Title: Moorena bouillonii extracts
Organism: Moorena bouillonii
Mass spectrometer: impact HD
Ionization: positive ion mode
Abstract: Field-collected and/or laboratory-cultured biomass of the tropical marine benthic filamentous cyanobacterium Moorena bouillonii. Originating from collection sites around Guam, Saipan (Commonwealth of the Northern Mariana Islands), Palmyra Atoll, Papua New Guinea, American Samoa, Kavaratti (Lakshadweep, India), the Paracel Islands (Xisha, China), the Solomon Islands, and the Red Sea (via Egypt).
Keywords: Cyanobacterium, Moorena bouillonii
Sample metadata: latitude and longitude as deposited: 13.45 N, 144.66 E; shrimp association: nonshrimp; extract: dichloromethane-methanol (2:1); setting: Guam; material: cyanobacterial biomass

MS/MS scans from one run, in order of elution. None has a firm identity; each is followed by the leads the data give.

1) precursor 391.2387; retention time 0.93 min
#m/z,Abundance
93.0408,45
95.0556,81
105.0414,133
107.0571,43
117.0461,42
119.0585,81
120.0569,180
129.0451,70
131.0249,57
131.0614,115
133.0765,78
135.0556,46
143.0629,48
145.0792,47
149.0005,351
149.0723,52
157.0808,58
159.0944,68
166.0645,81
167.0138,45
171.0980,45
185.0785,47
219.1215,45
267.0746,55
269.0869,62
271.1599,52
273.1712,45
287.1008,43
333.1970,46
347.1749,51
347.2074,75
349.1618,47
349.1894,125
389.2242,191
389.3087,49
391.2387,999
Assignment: Low-mass fragments fit 133.0765 C8H9N2+, 129.0451 C8H5N2+.

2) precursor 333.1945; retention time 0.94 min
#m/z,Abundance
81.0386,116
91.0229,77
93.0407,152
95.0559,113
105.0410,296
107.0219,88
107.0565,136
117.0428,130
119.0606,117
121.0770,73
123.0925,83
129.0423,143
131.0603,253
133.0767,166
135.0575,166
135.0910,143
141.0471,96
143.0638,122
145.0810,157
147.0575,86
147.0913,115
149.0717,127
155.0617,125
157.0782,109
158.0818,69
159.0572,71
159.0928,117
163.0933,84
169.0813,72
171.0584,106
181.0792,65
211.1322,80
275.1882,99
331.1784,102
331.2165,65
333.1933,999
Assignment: Low-mass fragments fit 147.0913 C9H11N2+, 131.0603 C8H7N2+, 119.0606 C7H7N2+.

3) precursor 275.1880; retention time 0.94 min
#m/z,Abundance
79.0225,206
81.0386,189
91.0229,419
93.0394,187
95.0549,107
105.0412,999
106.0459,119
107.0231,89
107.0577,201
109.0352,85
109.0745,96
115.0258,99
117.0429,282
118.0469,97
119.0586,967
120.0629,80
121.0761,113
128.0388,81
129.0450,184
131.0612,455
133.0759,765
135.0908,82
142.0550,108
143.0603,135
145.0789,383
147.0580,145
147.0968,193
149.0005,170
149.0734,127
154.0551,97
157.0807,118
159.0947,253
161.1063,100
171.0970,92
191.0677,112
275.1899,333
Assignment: Low-mass fragments fit 143.0603 C9H7N2+, 133.0759 C8H9N2+, 129.0450 C8H5N2+, 121.0761 C7H9N2+.

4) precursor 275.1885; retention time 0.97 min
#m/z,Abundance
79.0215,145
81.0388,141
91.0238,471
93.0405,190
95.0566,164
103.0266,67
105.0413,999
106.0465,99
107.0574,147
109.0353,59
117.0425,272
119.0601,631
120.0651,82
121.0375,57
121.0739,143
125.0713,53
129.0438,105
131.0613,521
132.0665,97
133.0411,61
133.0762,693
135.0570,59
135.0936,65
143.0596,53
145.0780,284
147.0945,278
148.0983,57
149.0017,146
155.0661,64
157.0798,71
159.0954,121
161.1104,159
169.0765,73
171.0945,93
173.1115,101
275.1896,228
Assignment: Low-mass fragments fit 133.0762 C8H9N2+, 125.0713 C6H9N2O+.

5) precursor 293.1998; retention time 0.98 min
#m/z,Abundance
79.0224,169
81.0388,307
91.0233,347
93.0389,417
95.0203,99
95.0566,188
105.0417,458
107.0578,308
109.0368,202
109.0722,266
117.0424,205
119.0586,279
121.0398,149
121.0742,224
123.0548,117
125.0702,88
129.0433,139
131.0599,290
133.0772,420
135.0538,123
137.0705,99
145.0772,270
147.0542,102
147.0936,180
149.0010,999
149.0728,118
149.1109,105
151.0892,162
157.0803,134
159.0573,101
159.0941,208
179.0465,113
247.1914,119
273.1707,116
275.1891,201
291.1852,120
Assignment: Losses from the precursor: H2O to 275.1891. Low-mass fragments fit 131.0599 C8H7N2+.

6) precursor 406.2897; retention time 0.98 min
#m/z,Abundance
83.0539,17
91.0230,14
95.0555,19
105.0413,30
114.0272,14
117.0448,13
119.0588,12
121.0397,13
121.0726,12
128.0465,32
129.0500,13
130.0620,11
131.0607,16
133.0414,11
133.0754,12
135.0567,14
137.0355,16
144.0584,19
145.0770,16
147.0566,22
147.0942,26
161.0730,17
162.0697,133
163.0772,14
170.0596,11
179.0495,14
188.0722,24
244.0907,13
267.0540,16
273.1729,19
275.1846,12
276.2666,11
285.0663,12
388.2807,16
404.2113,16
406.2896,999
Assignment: Tentative formulas, best first: C23H40N3OS+ (25% of fragment height). Low-mass fragments fit 133.0754 C8H9N2+, 131.0607 C8H7N2+, 117.0448 C7H5N2+.

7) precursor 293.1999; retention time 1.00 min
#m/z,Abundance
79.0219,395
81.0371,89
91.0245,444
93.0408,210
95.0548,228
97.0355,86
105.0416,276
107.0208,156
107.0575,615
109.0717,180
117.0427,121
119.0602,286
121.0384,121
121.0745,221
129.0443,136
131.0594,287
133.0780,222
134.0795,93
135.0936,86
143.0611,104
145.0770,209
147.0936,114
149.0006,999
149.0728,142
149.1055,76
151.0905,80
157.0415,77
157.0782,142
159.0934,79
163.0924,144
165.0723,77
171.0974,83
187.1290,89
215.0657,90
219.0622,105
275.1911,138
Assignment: Low-mass fragments fit 129.0443 C8H5N2+, 119.0602 C7H7N2+.

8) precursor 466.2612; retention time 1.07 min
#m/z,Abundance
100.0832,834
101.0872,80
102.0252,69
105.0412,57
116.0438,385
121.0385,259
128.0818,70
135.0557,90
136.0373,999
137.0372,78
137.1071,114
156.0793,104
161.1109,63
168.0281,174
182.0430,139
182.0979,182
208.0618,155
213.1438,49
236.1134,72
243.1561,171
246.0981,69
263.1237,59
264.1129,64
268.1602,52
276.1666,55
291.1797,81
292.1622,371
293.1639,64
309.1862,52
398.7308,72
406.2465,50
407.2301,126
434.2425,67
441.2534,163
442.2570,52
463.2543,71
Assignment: Low-mass fragments fit 137.1071 C8H13N2+, 128.0818 C5H10N3O+.

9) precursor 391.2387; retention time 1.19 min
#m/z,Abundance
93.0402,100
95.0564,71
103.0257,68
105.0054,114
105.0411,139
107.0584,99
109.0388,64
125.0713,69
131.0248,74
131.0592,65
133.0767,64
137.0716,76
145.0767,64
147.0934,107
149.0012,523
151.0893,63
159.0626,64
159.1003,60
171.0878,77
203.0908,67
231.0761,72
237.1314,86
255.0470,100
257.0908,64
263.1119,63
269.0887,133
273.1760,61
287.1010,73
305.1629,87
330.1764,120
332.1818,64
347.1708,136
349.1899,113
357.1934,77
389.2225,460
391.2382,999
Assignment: Losses from the precursor: C3H6 to 349.1899. Low-mass fragments fit 171.0878 C6H11N4O2+, 137.0716 C7H9N2O+, 125.0713 C6H9N2O+.

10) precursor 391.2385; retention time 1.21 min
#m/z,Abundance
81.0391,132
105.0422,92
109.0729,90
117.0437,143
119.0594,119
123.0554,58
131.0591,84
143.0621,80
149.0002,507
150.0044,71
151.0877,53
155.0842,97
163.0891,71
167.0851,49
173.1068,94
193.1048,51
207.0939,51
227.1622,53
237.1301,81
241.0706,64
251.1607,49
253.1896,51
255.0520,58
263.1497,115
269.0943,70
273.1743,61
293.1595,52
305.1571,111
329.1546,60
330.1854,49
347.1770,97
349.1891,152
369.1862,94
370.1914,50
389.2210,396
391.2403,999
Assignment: Low-mass fragments fit 173.1068 C11H13N2+, 123.0554 C6H7N2O+.

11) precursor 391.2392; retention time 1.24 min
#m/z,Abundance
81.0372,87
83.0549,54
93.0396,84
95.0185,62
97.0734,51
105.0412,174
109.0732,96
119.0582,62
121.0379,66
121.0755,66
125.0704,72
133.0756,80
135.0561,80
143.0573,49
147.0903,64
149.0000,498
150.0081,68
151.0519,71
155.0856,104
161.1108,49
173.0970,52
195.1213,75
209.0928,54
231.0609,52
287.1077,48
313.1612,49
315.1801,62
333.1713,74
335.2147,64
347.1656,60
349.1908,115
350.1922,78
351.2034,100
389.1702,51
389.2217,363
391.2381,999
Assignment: Losses from the precursor: C3H6 to 349.1908. Low-mass fragments fit 155.0856 C12H11+, 133.0756 C8H9N2+, 121.0755 C7H9N2+.

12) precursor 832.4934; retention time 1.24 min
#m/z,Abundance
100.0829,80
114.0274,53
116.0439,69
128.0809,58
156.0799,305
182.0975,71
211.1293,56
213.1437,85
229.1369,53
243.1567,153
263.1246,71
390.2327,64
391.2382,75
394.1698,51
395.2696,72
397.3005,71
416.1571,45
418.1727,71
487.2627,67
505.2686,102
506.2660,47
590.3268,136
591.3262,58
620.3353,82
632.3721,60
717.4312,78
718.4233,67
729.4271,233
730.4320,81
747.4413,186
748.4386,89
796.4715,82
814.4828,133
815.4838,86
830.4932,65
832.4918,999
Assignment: Losses from the precursor: H2O to 814.4828, 2 H2O to 796.4715.

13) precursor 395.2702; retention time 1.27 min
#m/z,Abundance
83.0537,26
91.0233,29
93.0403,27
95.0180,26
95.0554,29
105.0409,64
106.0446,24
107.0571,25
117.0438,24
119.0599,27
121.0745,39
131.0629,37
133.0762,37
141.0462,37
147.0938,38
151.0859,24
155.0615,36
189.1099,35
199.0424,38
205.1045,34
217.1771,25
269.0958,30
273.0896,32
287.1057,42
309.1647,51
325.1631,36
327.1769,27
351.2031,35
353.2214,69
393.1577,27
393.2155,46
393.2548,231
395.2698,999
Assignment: Tentative composition C25H35N2O2+.

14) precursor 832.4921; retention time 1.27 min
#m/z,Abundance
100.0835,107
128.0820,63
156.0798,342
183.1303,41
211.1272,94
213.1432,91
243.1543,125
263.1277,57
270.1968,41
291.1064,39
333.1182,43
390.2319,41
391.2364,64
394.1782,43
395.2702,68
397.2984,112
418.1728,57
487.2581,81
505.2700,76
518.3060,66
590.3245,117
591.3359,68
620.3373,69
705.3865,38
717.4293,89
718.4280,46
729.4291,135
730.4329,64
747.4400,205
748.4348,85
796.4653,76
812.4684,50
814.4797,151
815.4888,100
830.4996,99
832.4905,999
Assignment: Losses from the precursor: H2O to 814.4797. Low-mass fragments fit 128.0820 C5H10N3O+.

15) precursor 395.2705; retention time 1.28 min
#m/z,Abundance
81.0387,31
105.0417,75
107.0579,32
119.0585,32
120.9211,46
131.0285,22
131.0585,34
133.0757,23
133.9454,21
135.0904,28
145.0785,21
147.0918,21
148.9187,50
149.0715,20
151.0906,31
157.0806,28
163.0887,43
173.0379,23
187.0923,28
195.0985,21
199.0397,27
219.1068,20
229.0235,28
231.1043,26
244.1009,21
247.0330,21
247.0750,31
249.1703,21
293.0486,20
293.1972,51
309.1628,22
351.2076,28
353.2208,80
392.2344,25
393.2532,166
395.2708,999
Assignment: Low-mass fragments fit 147.0918 C9H11N2+, 133.0757 C8H9N2+.

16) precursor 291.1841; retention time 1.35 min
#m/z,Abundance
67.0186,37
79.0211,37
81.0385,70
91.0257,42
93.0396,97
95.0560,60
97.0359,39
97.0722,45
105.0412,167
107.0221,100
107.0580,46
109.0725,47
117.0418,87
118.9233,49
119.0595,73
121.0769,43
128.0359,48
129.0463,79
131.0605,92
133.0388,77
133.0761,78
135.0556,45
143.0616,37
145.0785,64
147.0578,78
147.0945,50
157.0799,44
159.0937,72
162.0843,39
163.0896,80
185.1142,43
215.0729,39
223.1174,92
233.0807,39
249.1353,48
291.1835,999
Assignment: Low-mass fragments fit 133.0761 C8H9N2+, 131.0605 C8H7N2+.
